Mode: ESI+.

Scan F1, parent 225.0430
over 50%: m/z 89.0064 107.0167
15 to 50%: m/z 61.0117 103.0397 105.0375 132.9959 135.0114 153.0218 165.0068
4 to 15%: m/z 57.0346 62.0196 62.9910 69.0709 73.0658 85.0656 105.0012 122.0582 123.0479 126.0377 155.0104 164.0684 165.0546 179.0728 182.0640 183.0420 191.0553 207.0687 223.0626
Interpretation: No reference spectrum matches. Formula candidates: C7H13O6S+ 0.73. Top candidate: [M+H]+ of C7H12O6S. Under C7H13O6S+: fragment formulas: 191.0553 C7H11O6+, 153.0218 C4H9O4S+, 135.0114 C4H7O3S+, 132.9959 C4H5O3S+, 123.0479 C4H11O2S+, 107.0167 C3H7O2S+, 105.0375 C4H9OS+, 105.0012 C3H5O2S+, 103.0397 C4H7O3+, 89.0064 C3H5OS+, 85.0656 C5H9O+, 73.0658 C4H9O+, 69.0709 C5H9+, 62.9910 CH3OS+, 61.0117 C2H5S+, 57.0346 C3H5O+. Neutral losses: C6H10O5 to 62.9910. Retention 93 s.

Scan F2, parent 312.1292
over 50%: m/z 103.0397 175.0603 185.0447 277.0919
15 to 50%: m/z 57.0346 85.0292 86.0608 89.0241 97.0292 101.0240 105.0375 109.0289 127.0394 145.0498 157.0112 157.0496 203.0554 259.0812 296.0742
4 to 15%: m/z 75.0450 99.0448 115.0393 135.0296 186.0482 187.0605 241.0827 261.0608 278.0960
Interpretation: Ion formula probably C11H22NO9+. Another ion of the same compound would help confirm this. Confidence 0.78. Retention 93 s.
Assigned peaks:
  277.0919 C11H17O8+ loss of H2O + NH3
  259.0812 C11H15O7+ loss of 2 H2O + NH3
  203.0554 C8H11O6+
  187.0605 C8H11O5+
  185.0447 C8H9O5+
  175.0603 C7H11O5+
  157.0496 C7H9O4+
  145.0498 C6H9O4+
  135.0296 C4H7O5+
  127.0394 C6H7O3+
  115.0393 C5H7O3+
  109.0289 C6H5O2+
  103.0397 C4H7O3+
  101.0240 C4H5O3+
  99.0448 C5H7O2+
  97.0292 C5H5O2+
  89.0241 C3H5O3+
  86.0608 C4H8NO+
  85.0292 C4H5O2+
  75.0450 C3H7O2+
  57.0346 C3H5O+

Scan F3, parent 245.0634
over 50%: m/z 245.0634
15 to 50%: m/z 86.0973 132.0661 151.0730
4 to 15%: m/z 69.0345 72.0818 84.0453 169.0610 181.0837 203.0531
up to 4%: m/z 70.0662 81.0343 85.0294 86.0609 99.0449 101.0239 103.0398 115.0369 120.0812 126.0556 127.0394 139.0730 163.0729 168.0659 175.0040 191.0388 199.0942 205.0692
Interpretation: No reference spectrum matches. No confident formula. Neutral losses: C2H2O to 203.0531. By mass alone: 169.0610 C7H9N2O3+, 126.0556 C6H8NO2+, 103.0398 C4H7O3+, 101.0239 C4H5O3+, 99.0449 C5H7O2+, 86.0609 C4H8NO+, 85.0294 C4H5O2+, 84.0453 C4H6NO+, 81.0343 C5H5O+. Often a marker: 84.0453 (glutamate or glutamine fragment); isomers are possible. Retention 89 s.

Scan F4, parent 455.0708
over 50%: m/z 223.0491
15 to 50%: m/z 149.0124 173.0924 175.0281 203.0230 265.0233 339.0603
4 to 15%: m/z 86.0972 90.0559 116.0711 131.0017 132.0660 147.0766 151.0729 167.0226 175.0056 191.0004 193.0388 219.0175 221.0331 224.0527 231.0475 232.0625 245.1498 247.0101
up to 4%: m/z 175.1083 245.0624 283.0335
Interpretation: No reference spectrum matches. No confident formula. By mass alone: 173.0924 C7H13N2O3+, 147.0766 C5H11N2O3+, 132.0660 C5H10NO3+, 116.0711 C5H10NO2+, 86.0972 C5H12N+. Retention 92 s.

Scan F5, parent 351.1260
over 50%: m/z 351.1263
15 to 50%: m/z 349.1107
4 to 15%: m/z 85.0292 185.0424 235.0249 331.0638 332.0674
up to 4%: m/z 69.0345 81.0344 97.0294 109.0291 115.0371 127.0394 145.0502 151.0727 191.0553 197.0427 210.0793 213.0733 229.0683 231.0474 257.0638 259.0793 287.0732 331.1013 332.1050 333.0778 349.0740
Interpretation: Ion formula probably C12H24NaO10+. Retention 89 s.

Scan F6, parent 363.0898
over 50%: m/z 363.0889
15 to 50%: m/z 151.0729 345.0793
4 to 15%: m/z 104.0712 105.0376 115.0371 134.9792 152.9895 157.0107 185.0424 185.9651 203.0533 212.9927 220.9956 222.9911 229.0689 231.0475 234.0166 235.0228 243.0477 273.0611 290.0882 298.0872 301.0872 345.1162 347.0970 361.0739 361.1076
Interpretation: C12H20NaO11+; most likely C12H20O11 as [M+Na]+. No structure assigned. Confidence 0.81. Retention 91 s.
Assigned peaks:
  363.0889 C12H20NaO11+ (precursor)
  345.0793 C12H18NaO10+ loss of H2O
  273.0611 C11H13O8+ loss of CH7NaO3
  243.0477 C8H12NaO7+
  231.0475 C7H12NaO7+
  229.0689 C8H14NaO6+
  203.0533 C6H12NaO6+
  185.0424 C6H10NaO5+
  157.0107 C4H6NaO5+
  151.0729 C7H12NaO2+
  115.0371 C3H8NaO3+

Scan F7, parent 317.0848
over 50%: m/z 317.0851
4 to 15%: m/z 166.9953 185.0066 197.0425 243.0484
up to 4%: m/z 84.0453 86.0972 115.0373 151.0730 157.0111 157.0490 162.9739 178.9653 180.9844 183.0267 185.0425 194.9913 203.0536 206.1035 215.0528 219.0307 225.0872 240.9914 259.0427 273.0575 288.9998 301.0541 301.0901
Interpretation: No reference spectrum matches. Formula candidates: C11H18NaO9+ 0.09. Neutral losses: C5H8O4 to 185.0425. By mass alone: 86.0972 C5H12N+, 84.0453 C4H6NO+. Retention 93 s.

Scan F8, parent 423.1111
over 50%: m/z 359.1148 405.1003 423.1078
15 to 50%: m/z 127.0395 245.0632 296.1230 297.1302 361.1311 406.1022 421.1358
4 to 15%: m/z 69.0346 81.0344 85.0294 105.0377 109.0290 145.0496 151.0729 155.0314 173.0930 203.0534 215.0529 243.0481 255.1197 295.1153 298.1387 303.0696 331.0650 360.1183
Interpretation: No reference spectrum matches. No confident formula. Neutral losses: C6H12O6 to 243.0481. By mass alone: 127.0395 C6H7O3+, 109.0290 C6H5O2+, 85.0294 C4H5O2+, 81.0344 C5H5O+. Retention 89 s.

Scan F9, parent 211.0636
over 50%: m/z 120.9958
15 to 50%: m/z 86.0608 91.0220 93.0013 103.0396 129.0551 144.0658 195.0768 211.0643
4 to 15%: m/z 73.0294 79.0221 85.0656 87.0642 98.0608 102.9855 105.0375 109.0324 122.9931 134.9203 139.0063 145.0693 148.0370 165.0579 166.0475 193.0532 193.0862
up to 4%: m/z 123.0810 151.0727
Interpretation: Ion formula probably C7H15O5S+. Confidence 0.65. Retention 92 s.
Assigned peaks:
  211.0643 C7H15O5S+ (precursor)
  193.0532 C7H13O4S+ loss of H2O
  165.0579 C6H13O3S+ loss of CH2O2
  139.0063 C3H7O4S+ loss of C4H8O
  129.0551 C6H9O3+ loss of CH6O2S
  120.9958 C3H5O3S+ loss of C4H10O2
  109.0324 C3H9O2S+
  105.0375 C4H9OS+
  103.0396 C4H7O3+
  102.9855 C3H3O2S+
  93.0013 C2H5O2S+
  91.0220 C3H7OS+
  85.0656 C5H9O+
  79.0221 C2H7OS+
  73.0294 C3H5O2+

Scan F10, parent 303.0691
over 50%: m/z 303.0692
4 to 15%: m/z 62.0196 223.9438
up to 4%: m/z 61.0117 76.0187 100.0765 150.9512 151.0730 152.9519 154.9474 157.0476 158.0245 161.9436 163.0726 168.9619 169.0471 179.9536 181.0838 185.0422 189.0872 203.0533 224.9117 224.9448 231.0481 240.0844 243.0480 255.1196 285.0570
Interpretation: Ion formula probably C10H16NaO9+. A better scan would help confirm this. Retention 92 s.

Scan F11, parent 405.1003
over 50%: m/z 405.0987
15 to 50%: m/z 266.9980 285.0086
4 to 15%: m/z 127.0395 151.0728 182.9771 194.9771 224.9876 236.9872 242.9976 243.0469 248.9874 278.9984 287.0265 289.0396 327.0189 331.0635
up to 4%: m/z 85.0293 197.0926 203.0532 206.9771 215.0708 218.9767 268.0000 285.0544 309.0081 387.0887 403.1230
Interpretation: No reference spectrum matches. No confident formula. By mass alone: 127.0395 C6H7O3+, 85.0293 C4H5O2+. Retention 89 s.

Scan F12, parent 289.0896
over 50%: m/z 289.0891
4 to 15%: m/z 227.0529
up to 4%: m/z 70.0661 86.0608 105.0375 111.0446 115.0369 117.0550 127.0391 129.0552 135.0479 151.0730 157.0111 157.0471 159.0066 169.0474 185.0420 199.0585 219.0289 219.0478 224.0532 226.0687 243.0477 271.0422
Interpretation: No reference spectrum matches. No confident formula. Neutral losses: C2H6O to 243.0477, C5H8O4 to 157.0471. By mass alone: 129.0552 C6H9O3+, 117.0550 C5H9O3+, 111.0446 C6H7O2+, 86.0608 C4H8NO+, 70.0661 C4H8N+. Often a marker: 70.0661 (proline immonium); isomers are possible. Retention 92 s.

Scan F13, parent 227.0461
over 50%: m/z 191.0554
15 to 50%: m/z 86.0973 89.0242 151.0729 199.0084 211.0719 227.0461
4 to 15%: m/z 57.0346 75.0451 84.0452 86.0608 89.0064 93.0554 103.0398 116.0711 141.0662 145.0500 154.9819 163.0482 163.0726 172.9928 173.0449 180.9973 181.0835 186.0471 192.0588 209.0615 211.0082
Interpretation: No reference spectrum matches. No confident formula. By mass alone: 89.0242 C3H5O3+, 75.0451 C3H7O2+. Retention 89 s.

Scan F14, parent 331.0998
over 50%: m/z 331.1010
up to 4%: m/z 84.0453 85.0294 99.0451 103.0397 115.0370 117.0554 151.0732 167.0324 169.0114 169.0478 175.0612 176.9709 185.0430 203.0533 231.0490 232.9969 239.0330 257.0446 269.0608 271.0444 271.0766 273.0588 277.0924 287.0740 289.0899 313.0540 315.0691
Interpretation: C12H20NaO9+; most likely C12H20O9 as [M+Na]+. No structure assigned. Confidence 0.77. Retention 91 s.
Assigned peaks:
  331.1010 C12H20NaO9+ (precursor)
  315.0691 C11H16NaO9+ loss of CH4
  289.0899 C10H18NaO8+ loss of C2H2O
  287.0740 C10H16NaO8+ loss of C2H4O
  277.0924 C11H17O8+ loss of CH3NaO
  273.0588 C9H14NaO8+ loss of C3H6O
  271.0444 C9H12NaO8+ loss of C3H8O
  231.0490 C7H12NaO7+
  203.0533 C6H12NaO6+
  185.0430 C6H10NaO5+
  175.0612 C7H11O5+
  169.0478 C6H10NaO4+
  169.0114 C5H6NaO5+
  167.0324 C6H8NaO4+
  151.0732 C7H12NaO2+
  117.0554 C5H9O3+
  115.0370 C3H8NaO3+
  103.0397 C4H7O3+
  99.0451 C5H7O2+
  85.0294 C4H5O2+

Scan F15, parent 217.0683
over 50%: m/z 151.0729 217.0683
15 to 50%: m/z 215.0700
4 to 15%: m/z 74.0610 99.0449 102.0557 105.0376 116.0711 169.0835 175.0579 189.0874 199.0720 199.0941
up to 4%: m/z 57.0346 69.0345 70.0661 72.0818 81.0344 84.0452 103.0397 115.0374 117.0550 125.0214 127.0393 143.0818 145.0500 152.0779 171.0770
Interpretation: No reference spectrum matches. No confident formula. Neutral losses: C2H2O to 175.0579. By mass alone: 171.0770 C7H11N2O3+, 143.0818 C6H11N2O2+, 117.0550 C5H9O3+. Retention 88 s.

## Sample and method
Source: Fusarium fujikuroi
Acquired on: Q Exactive
Study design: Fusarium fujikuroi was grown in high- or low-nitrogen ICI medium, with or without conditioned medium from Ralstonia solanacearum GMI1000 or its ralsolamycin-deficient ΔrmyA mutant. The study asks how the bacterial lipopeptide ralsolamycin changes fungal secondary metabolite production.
Run details: material: culture extract; treatment: unconditioned medium control; medium: low-nitrogen ICI medium (6 mM NH4NO3)
Dataset: Fusarium
